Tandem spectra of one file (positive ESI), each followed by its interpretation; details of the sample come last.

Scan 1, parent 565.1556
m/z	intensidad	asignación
325.0709	55	C18H13O6+
337.0705	42	C19H13O6+
349.0721	38
355.0832	29	C19H15O7+
379.0822	100
391.0816	56
409.0925	94
427.1024	72	C22H19O9+ loss of C4H10O5
511.1227	45	C26H23O11+ loss of 3 H2O
529.1346	38	C26H25O12+ loss of 2 H2O
Result: Composition C26H29O14+; not identified further. Class: Flavonoids. RT 3.5 min.

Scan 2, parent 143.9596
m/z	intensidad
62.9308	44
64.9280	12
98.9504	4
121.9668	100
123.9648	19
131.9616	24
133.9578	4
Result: Reads as inorganic or metal-containing ion. RT 12.9 min.

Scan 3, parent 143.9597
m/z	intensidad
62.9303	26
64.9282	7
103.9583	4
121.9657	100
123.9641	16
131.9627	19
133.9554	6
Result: Reads as inorganic or metal-containing ion. RT 13.0 min.

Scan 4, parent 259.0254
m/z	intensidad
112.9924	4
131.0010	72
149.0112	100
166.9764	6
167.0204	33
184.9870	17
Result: Reads as metal adduct ion. RT 5.1 min.

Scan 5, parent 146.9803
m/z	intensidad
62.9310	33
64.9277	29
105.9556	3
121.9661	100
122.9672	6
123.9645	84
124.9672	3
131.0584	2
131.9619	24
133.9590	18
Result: Reads as inorganic or metal-containing ion. RT 13.1 min.

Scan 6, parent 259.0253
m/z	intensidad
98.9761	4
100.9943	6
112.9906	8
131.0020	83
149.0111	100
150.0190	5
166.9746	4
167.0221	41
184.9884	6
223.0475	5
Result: Reads as metal adduct ion. RT 5.4 min.

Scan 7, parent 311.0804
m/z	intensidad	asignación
92.0496	10	C6H6N+ (*c1ccc(N)cc1)
108.0449	29	C6H6NO+
154.0624	11	C8H10O3+•
155.0685	8
156.0113	41	C6H6NO2S+ (*S(=O)(=O)c1ccc(N)cc1)
156.0769	100	C6H10N3O2+ (*Nc1cc(OC)nc(OC)n1)
173.0587	6
218.0233	9	C6H8N3O4S+ (*S(=O)(=O)Nc1cc(OC)nc(OC)n1)
245.1025	17	C12H13N4O2+ loss of H2O2S
311.0815	25	C12H15N4O4S+ (precursor)
Result: Likely Sulfadimethoxine, COc1cc(NS(=O)(=O)c2ccc(N)cc2)nc(OC)n1 (C12H14N4O4S, [M+H]+). Class: Benzene and substituted derivatives. RT 4.3 min.
Candidates for C12H14N4O4S [M+H]+, with the chance of each: Sulfadimethoxine, COc1cc(NS(=O)(=O)c2ccc(N)cc2)nc(OC)n1: 0.79 | sulphamoprine, COc1cc(OC)nc(NS(=O)(=O)c2ccc(N)cc2)n1: 0.09 | Sulfadoxine, COc1ncnc(NS(=O)(=O)c2ccc(N)cc2)c1OC: 0.05 | not listed: 0.07

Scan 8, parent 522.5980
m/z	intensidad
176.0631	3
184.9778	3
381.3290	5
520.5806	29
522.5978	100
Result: Tentative composition C36H76N+. RT 12.3 min.

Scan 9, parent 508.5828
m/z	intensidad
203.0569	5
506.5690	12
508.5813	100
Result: Composition C35H74N+; not identified further. RT 11.5 min.

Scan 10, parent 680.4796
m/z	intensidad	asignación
337.0992	31
365.1370	57
495.2684	77	C30H40O4P+ loss of C12H27N
496.2763	33	C30H41O4P+•
551.3324	89	C34H48O4P+ loss of C8H19N
552.3314	24
607.3945	100	C38H56O4P+ loss of C4H11N
608.3987	24
663.4542	60	C42H64O4P+ loss of NH3
677.4079	23
Result: Likely Tris(2,4-di-tert-butylphenyl)phosphate, CC(C)(C)c1ccc(OP(=O)(Oc2ccc(C(C)(C)C)cc2C(C)(C)C)Oc2ccc(C(C)(C)C)cc2C(C)(C)C)c(C(C)(C)C)c1 (C42H63O4P, [M+NH4]+). RT 11.8 min.
Candidates for C42H63O4P [M+NH4]+, with the chance of each: Tris(2,4-di-tert-butylphenyl)phosphate, CC(C)(C)c1ccc(OP(=O)(Oc2ccc(C(C)(C)C)cc2C(C)(C)C)Oc2ccc(C(C)(C)C)cc2C(C)(C)C)c(C(C)(C)C)c1: 0.79 | not listed: 0.21

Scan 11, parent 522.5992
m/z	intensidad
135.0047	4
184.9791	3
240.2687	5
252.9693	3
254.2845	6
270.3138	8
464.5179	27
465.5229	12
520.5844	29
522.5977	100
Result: Tentative composition C36H76N+. RT 12.7 min.

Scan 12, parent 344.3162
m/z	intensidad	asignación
95.0860	10	C7H11+
105.0344	5
109.1016	7	C8H13+
163.0761	5
240.2705	6
254.2847	51	C17H36N+ loss of C3H6O3
255.2872	8
266.2836	20	C18H36N+ loss of C2H6O3
284.2950	100	C18H38NO+ loss of C2H4O2
285.2984	18
Result: Tentatively the lipid Cer 20:0;O2 (C20H41NO3, [M+H]+). RT 7.3 min.

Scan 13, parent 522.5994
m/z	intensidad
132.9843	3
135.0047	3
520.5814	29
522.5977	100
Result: Composition C36H76N+; not identified further. RT 12.5 min.

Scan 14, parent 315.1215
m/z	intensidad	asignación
105.0345	41	C7H5O+
149.0211	4
149.0591	100	C9H9O2+ loss of C9H10O3
150.0612	10
Result: Likely Diethylene glycol dibenzoate, O=C(OCCOCCOC(=O)c1ccccc1)c1ccccc1 or a close isomer (C18H18O5, [M+H]+). RT 0.8 min.
Candidates for C18H18O5 [M+H]+, with the chance of each: Diethylene glycol dibenzoate, O=C(OCCOCCOC(=O)c1ccccc1)c1ccccc1: 0.42 | not listed: 0.58

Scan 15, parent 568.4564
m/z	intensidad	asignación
102.0892	6
123.1157	17
282.2767	5
311.2947	24	C20H39O2+
368.3529	100	C23H46NO2+
369.3575	27
370.3556	4
394.3680	6	C25H48NO2+ loss of C8H14O4
568.4590	23	C33H62NO6+ (precursor)
Result: C33H62NO6+; most likely C33H61NO6 as [M+H]+. No structure assigned. RT 8.6 min.
Candidates for C33H61NO6 [M+H]+, with the chance of each: CCCCCCCCCCCCCCCCCC(=O)OCCN1C(C)(C)CC(OC(=O)CCC(=O)O)CC1(C)C (in silico): 0.21 | not listed: 0.79

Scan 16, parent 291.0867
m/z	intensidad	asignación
123.0448	36	C7H7O2+ loss of C8H8O4
139.0388	100	C7H7O3+ loss of C8H8O3
140.0432	9
145.0512	8
147.0434	16	C9H7O2+ loss of C6H8O4
161.0581	10
163.0387	7	C9H7O3+ loss of C6H8O3
202.1073	9
207.0630	12
263.0070	8
Result: [M+H]+ of C15H14O6; a weak lead is epicatechin, Oc1cc(O)c2c(c1)OC(c1ccc(O)c(O)c1)C(O)C2 or something close to it. A better scan would help confirm this. RT 3.2 min.
Candidates for C15H14O6 [M+H]+, with the chance of each: epicatechin, Oc1cc(O)c2c(c1)OC(c1ccc(O)c(O)c1)C(O)C2: 0.25 | Oc1cc(O)c(CC2OC2c2ccc(O)c(O)c2)c(O)c1: 0.12 | 3`,4,4`,5,7-Pentahydroxyflavan, Oc1cc(O)c2c(c1)OC(c1ccc(O)c(O)c1)CC2O: 0.06 | not listed: 0.57

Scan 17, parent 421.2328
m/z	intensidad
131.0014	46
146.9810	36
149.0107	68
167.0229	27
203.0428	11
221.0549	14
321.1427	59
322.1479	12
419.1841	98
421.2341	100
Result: Best structure, with high confidence: Tri(butoxyethyl)phosphate, CCCCOCCOP(=O)(OCCOCCCC)OCCOCCCC (C18H39O7P, [M+Na]+). RT 7.3 min.

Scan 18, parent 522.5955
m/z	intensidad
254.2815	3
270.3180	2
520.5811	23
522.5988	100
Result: Tentative composition C36H76N+. RT 12.9 min.

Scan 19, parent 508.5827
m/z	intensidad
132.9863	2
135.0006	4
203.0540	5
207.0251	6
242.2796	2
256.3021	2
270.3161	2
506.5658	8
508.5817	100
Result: Tentative composition C35H74N+. A better scan would help confirm this. RT 12.5 min.

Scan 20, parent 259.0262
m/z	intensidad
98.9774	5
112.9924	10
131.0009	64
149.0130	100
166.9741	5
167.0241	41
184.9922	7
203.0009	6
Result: Reads as metal adduct ion. RT 7.7 min.

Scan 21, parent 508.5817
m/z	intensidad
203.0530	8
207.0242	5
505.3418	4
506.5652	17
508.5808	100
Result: Composition C35H74N+; not identified further. RT 11.5 min.

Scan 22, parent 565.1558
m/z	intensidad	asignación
295.0608	27	C17H11O5+
325.0716	61	C18H13O6+
337.0716	43	C19H13O6+
349.0705	32
379.0811	97
391.0818	67
409.0921	100
427.1039	65	C22H19O9+ loss of C4H10O5
511.1239	40	C26H23O11+ loss of 3 H2O
529.1324	27	C26H25O12+ loss of 2 H2O
Result: Composition C26H29O14+; not identified further. Class: Flavonoids. RT 3.5 min.

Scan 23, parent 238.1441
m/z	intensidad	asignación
108.0823	5
109.0652	8	C7H9O+ loss of C6H11NO2
119.0850	4	C9H11+ loss of C4H9NO3
121.0879	6
136.1132	30	C9H14N+ loss of C4H6O3
148.0761	16	C9H10NO+ loss of C4H10O2
150.1260	5
178.1234	100	C11H16NO+ loss of C2H4O2
179.1271	13
238.1450	11	C13H20NO3+ (precursor)
Result: C13H20NO3+; most likely C13H19NO3 as [M+H]+. No structure assigned. RT 5.4 min.

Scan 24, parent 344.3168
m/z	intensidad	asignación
95.0873	9
105.0349	6
163.0754	9
266.2841	100	C18H36N+ loss of C2H6O3
267.2888	20
284.2910	19
285.2971	4
326.3097	5
Result: Tentatively the lipid Cer 20:0;O2 (C20H41NO3, [M+H]+). A better scan would help confirm this. RT 7.2 min.

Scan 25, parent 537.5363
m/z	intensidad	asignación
203.0519	6
281.2952	15	C18H37N2+
282.2793	100	C18H36NO+
283.2833	17
284.2845	2
299.3057	24	C18H39N2O+
300.3088	4
537.5380	4	C34H69N2O2+ (precursor)
Result: [M+H]+ of C34H68N2O2; a weak lead is N-[2-(hexadecanoylamino)ethyl]hexadecanamide, CCCCCCCCCCCCCCCC(=O)NCCNC(=O)CCCCCCCCCCCCCCC or something close to it. Class: Fatty Acyls. RT 12.0 min.
Candidates for C34H68N2O2 [M+H]+, with the chance of each: N-[2-(hexadecanoylamino)ethyl]hexadecanamide, CCCCCCCCCCCCCCCC(=O)NCCNC(=O)CCCCCCCCCCCCCCC: 0.68 | not listed: 0.32

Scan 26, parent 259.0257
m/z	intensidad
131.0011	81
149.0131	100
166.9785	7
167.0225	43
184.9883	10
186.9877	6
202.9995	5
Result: Reads as metal adduct ion. RT 6.5 min.

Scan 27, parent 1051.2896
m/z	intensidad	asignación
145.0503	17	C6H9O4+
147.0432	84	C9H7O2+
148.0460	13
165.0546	10	C9H9O3+
279.0891	10
291.0842	23
303.0491	71	C15H11O7+
309.0968	100	C15H17O7+
310.0973	13
441.1388	13	C20H25O11+
Result: C47H55O27+; most likely C47H54O27 as [M+H]+. No structure assigned. Class: Flavonoids. RT 4.4 min.
Candidates for C47H54O27 [M+H]+, with the chance of each: Camelliquercetiside A, CC1OC(OCC2OC(Oc3c(-c4ccc(O)c(O)c4)oc4cc(O)cc(O)c4c3=O)C(OC(=O)C=Cc3ccc(O)cc3)C(OC3OCC(O)C(O)C3O)C2O)C(O)C(OC2OC(CO)C(O)C(O)C2O)C1O: 0.11 | not listed: 0.89

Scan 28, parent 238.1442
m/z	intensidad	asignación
109.0652	9	C7H9O+ loss of C6H11NO2
119.0860	5	C9H11+ loss of C4H9NO3
136.1118	27	C9H14N+ loss of C4H6O3
137.0970	5	C9H13O+ loss of C4H7NO2
148.0761	20	C9H10NO+ loss of C4H10O2
149.0839	3
150.1283	7	C10H16N+ loss of C3H4O3
178.1229	100	C11H16NO+ loss of C2H4O2
179.1266	10
238.1429	12	C13H20NO3+ (precursor)
Result: C13H20NO3+; most likely C13H19NO3 as [M+H]+. No structure assigned. RT 5.5 min.

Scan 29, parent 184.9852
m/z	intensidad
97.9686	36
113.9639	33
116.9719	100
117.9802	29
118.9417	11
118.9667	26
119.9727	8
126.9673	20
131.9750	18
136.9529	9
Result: Reads as inorganic or metal-containing ion. RT 13.3 min.

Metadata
Source given for the study: food metagenome
Acquired on: maXis
Method: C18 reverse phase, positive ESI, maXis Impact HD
Extract: ethanol-water
Material: beverage
Project: GFOP - Food - Plate1-26;28
MassIVE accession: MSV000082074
